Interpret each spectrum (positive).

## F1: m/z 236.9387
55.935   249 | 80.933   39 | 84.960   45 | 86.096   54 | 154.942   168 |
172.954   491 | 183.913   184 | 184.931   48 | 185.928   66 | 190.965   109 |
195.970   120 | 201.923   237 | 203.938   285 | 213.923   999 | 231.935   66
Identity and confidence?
Likely inorganic or metal-containing ion. It comes off at 1.9 min.

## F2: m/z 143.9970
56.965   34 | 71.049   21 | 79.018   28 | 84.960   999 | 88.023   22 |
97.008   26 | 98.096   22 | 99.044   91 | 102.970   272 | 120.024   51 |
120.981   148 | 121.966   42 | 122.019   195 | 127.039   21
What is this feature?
Likely inorganic or metal-containing ion. It comes off at 1.8 min.

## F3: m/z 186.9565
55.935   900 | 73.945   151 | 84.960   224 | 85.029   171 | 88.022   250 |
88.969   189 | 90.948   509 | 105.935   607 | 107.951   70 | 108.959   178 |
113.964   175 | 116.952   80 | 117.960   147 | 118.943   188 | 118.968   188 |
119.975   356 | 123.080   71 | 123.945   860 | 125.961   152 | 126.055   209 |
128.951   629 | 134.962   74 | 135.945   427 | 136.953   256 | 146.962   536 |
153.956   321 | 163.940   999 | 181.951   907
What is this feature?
Likely inorganic or metal-containing ion. It comes off at 1.8 min.

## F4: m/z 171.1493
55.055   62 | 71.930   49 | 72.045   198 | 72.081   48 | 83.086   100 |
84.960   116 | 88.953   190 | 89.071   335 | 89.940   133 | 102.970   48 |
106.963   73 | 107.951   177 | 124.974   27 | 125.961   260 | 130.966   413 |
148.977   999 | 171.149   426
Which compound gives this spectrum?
Best ion formula, uncertain: C9H19N2O+. Much of the strong signal is not assigned to this ion. It comes off at 1.7 min.

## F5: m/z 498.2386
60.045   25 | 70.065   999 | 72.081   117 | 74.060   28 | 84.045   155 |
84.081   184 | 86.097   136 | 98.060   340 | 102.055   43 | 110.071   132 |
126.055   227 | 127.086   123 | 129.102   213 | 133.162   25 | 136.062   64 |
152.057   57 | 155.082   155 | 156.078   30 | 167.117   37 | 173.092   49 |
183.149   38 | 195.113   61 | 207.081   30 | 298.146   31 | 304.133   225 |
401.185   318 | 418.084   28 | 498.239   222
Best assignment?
Fragments with one fitting formula: 155.082 C7H11N2O2+, 136.062 C5H6N5+, 129.102 C6H13N2O+, 126.055 C6H8NO2+, 110.071 C5H8N3+, 98.060 C5H8NO+, 86.097 C5H12N+, 84.081 C5H10N+, 84.045 C4H6NO+, 72.081 C4H10N+, 70.065 C4H8N+. Formula candidates: C30H32N3O4+ 0.32; C22H36N5O6S+ 0.12. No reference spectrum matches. It comes off at 2.0 min.

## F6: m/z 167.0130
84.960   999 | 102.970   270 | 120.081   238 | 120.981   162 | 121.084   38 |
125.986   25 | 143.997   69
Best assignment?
Likely calcium adduct ion: CaC5H7N2O2+. It comes off at 1.8 min.

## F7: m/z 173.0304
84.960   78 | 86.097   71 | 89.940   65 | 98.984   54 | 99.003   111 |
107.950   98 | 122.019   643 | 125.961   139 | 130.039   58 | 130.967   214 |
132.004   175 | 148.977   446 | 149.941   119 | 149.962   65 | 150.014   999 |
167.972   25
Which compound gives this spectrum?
Likely inorganic or metal-containing ion. It comes off at 2.0 min.

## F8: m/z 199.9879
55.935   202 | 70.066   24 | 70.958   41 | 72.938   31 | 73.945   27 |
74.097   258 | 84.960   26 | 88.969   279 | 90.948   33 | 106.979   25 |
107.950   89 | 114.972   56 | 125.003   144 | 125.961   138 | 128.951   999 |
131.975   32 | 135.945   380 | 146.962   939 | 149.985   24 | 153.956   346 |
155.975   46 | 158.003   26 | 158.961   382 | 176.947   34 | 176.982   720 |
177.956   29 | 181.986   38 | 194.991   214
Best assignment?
Likely inorganic or metal-containing ion. It comes off at 1.7 min.

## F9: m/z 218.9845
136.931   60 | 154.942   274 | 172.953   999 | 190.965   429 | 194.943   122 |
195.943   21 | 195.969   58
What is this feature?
Likely inorganic or metal-containing ion. It comes off at 1.8 min.

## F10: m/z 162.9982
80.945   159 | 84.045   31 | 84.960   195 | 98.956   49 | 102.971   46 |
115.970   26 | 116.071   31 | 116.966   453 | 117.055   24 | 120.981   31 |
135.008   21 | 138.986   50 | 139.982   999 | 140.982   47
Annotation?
Likely inorganic or metal-containing ion. This scan alone may not settle the call. It comes off at 1.8 min.

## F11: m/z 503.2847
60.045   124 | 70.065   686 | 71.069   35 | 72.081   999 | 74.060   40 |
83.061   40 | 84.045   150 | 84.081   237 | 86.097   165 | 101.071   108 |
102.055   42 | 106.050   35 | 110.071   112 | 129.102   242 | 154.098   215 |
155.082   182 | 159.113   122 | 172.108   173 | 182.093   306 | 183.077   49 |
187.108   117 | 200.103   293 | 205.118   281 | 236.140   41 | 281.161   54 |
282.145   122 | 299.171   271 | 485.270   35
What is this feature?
Best ion formula, uncertain: C21H39N6O8+. It comes off at 2.0 min.
Assigned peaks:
- 282.145 C13H20N3O4+
- 236.140 C12H18N3O2+
- 205.118 C8H17N2O4+
- 200.103 C8H14N3O3+
- 187.108 C8H15N2O3+
- 183.077 C8H11N2O3+
- 182.093 C8H12N3O2+
- 172.108 C7H14N3O2+
- 159.113 C7H15N2O2+
- 155.082 C7H11N2O2+
- 154.098 C7H12N3O+
- 129.102 C6H13N2O+
- 110.071 C5H8N3+
- 102.055 C4H8NO2+
- 101.071 C4H9N2O+
- 86.097 C5H12N+
- 84.081 C5H10N+
- 84.045 C4H6NO+
- 83.061 C4H7N2+
- 74.060 C3H8NO+
- 72.081 C4H10N+
- 70.065 C4H8N+
- 60.045 C2H6NO+
Structure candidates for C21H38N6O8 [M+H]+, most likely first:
- CC(NC(=O)C(N)CCC(N)=O)C(=O)NC(C(=O)NC(CO)C(=O)NC(C(=O)O)C(C)C)C(C)C (in silico) 0.15
- none of these 0.85

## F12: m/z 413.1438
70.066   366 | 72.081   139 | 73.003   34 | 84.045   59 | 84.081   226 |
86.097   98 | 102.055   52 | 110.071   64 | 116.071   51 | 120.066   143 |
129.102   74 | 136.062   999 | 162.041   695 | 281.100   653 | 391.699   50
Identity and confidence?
[M+H]+ of C15H20N6O8, probably N6-Threonylcarbamoyladenosine, CC(O)C(NC(=O)Nc1ncnc2c1ncn2C1OC(CO)C(O)C1O)C(=O)O. Likely class: Purine nucleosides. It comes off at 1.9 min.
Assigned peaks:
- 281.100 C10H13N6O4+ from *n1cnc2c(NC(=O)NC(C(=O)O)C(C)O)ncnc21
- 162.041 C6H4N5O+
- 136.062 C5H6N5+ protonated adenine
- 129.102 C6H13N2O+
- 120.066 C4H10NO3+ from *NC(C(=O)O)C(C)O
- 116.071 C5H10NO2+
- 110.071 C5H8N3+
- 102.055 C4H8NO2+
- 86.097 C5H12N+
- 84.081 C5H10N+
- 84.045 C4H6NO+
- 72.081 C4H10N+
- 70.066 C4H8N+
Structure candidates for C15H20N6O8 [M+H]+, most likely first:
- N6-Threonylcarbamoyladenosine, CC(O)C(NC(=O)Nc1ncnc2c1ncn2C1OC(CO)C(O)C1O)C(=O)O 0.73
- none of these 0.27

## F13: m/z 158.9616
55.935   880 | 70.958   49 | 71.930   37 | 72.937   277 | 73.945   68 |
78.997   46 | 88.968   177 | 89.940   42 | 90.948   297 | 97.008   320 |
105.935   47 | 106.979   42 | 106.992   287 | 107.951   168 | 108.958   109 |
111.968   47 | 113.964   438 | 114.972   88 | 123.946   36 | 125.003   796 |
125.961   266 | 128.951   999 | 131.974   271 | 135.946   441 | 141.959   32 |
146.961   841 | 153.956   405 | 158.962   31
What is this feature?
Likely inorganic or metal-containing ion. It comes off at 2.1 min.

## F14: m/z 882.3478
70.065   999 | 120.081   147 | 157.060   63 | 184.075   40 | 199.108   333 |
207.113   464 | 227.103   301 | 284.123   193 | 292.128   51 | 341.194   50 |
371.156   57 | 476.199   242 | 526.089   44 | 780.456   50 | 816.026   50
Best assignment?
Fragments with one fitting formula: 120.081 C8H10N+, 70.065 C4H8N+. No formula scored well. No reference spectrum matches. It comes off at 2.2 min.

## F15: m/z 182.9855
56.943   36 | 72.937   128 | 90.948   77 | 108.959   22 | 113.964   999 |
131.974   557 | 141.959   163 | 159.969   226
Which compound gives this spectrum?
Likely inorganic or metal-containing ion. It comes off at 2.2 min.

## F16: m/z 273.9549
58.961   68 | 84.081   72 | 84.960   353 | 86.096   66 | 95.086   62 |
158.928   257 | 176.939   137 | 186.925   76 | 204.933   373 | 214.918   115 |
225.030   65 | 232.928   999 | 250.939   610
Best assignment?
Likely inorganic or metal-containing ion. It comes off at 1.8 min.

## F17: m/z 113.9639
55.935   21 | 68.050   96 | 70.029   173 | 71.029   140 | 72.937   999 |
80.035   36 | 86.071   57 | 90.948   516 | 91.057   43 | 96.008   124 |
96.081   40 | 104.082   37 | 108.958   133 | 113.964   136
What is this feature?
Likely iron adduct ion: FeC2H4NO+. It comes off at 2.1 min.

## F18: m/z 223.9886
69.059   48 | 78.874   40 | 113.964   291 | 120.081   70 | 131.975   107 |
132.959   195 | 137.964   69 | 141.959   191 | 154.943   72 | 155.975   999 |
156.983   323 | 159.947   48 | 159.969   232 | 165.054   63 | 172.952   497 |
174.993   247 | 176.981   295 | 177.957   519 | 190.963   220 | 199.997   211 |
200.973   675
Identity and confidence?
Likely inorganic or metal-containing ion. It comes off at 2.0 min.

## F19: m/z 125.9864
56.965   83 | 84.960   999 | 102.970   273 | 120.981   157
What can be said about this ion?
Likely calcium adduct ion: CaC3H4NO2+. It comes off at 2.2 min.
